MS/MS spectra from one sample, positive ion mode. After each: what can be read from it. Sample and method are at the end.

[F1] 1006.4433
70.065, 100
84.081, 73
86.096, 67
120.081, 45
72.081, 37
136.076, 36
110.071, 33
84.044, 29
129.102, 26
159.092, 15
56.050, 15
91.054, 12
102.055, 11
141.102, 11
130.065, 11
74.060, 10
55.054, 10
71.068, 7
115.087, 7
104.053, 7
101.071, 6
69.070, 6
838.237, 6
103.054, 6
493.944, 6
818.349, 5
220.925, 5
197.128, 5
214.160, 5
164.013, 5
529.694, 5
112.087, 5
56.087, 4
Low-mass fragments fit 159.092 C10H11N2+, 130.065 C9H8N+, 129.102 C6H13N2O+, 120.081 C8H10N+, 115.087 C5H11N2O+, 110.071 C5H8N3+, 103.054 C8H7+, 102.055 C4H8NO2+, 101.071 C4H9N2O+, 91.054 C7H7+, 86.096 C5H12N+, 84.081 C5H10N+, 84.044 C4H6NO+, 74.060 C3H8NO+, 72.081 C4H10N+, 70.065 C4H8N+, 69.070 C5H9+, 56.050 C3H6N+, 55.054 C4H7+. RT 301 s.

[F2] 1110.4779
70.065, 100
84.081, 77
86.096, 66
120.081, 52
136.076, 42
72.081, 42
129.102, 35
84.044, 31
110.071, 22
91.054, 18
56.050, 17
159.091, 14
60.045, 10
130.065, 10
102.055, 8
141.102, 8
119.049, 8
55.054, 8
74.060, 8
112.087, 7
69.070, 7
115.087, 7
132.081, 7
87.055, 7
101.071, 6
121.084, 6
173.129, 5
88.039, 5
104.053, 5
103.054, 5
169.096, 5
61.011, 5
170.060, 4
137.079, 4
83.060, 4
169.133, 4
Low-mass fragments fit 159.091 C10H11N2+, 136.076 C8H10NO+, 132.081 C9H10N+, 130.065 C9H8N+, 120.081 C8H10N+, 115.087 C5H11N2O+, 112.087 C5H10N3+, 102.055 C4H8NO2+, 101.071 C4H9N2O+, 91.054 C7H7+, 87.055 C3H7N2O+, 86.096 C5H12N+, 84.081 C5H10N+, 84.044 C4H6NO+, 74.060 C3H8NO+, 72.081 C4H10N+, 70.065 C4H8N+, 69.070 C5H9+, 60.045 C2H6NO+, 56.050 C3H6N+, 55.054 C4H7+. RT 300 s.

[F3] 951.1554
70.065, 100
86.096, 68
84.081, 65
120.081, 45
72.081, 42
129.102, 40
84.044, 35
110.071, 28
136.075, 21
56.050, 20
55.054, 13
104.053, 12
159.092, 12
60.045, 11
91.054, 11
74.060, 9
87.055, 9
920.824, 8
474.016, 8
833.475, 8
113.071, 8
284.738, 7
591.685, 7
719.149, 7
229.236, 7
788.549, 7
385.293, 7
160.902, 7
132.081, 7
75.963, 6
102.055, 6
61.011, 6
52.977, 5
Low-mass fragments fit 159.092 C10H11N2+, 132.081 C9H10N+, 120.081 C8H10N+, 113.071 C5H9N2O+, 110.071 C5H8N3+, 102.055 C4H8NO2+, 91.054 C7H7+, 87.055 C3H7N2O+, 86.096 C5H12N+, 84.081 C5H10N+, 84.044 C4H6NO+, 74.060 C3H8NO+, 72.081 C4H10N+, 70.065 C4H8N+, 60.045 C2H6NO+, 56.050 C3H6N+, 55.054 C4H7+. RT 322 s.

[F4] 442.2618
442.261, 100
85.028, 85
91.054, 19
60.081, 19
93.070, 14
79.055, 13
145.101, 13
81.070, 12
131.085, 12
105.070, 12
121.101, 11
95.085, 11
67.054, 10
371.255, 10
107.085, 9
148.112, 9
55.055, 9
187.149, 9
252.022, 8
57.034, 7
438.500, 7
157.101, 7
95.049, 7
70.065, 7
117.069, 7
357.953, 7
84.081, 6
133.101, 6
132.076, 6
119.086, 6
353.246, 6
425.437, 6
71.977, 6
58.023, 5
Tentative formulas, best first: C23H40NO5S+ 0.65. The first would be C23H39NO5S as [M+H]+. Assuming C23H40NO5S+: peaks explained: 187.149 C14H19+, 157.101 C12H13+, 148.112 C10H14N+, 145.101 C11H13+, 133.101 C10H13+, 131.085 C10H11+, 121.101 C9H13+, 119.086 C9H11+, 117.069 C9H9+, 107.085 C8H11+, 105.070 C8H9+, 95.085 C7H11+, 95.049 C6H7O+, 93.070 C7H9+, 91.054 C7H7+, 85.028 C4H5O2+, 84.081 C5H10N+, 81.070 C6H9+, 79.055 C6H7+, 70.065 C4H8N+, 67.054 C5H7+, 60.081 C3H10N+, 57.034 C3H5O+, 55.055 C4H7+. RT 311 s.

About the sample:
Species: Mus musculus
MS platform: Q Exactive
Method: Q Exactive
Strain: C57BL/6J
Material: feces
Project: Hyperglycemic Gut Antibiotic Resilience
Keywords: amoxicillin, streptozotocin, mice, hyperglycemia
